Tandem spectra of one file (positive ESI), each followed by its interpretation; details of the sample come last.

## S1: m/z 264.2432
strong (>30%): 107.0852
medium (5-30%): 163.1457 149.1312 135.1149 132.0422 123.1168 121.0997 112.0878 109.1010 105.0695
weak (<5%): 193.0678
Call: Formula candidates: C16H30N3+ 0.22. Low-mass fragments fit 149.1312 C11H17+, 123.1168 C9H15+, 109.1010 C8H13+, 107.0852 C8H11+, 105.0695 C8H9+. Eluted at 498 s.

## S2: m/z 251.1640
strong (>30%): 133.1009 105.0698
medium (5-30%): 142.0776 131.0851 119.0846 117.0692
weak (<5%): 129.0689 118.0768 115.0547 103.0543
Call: Ion C15H23O3+, likely [M+H]+ of C15H22O3; structure open. Eluted at 499 s.
Assigned peaks: 103.0543 = C8H7+ loss of C7H16O3; 105.0698 = C8H9+ loss of C7H14O3; 117.0692 = C9H9+ loss of C6H14O3; 119.0846 = C9H11+ loss of C6H12O3; 129.0689 = C10H9+ loss of C5H14O3; 131.0851 = C10H11+ loss of C5H12O3

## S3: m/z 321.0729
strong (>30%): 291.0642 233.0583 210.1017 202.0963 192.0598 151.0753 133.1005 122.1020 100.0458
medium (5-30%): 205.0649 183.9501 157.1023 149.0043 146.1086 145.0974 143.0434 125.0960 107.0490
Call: Low-mass fragments fit 125.0960 C8H13O+, 107.0490 C7H7O+. Eluted at 500 s.

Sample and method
Organism or sample type: Oldenlandia diffusa
Mass spectrometer: 6545 Q-TOF LC/MS
Preparation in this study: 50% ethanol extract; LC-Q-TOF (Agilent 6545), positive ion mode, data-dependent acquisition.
Extract: 50% ethanol
Material: herbal medicine (traditional Chinese medicine) extract
Dataset: TCM BHSSC 50% EtOH extract Positive ion data
Repository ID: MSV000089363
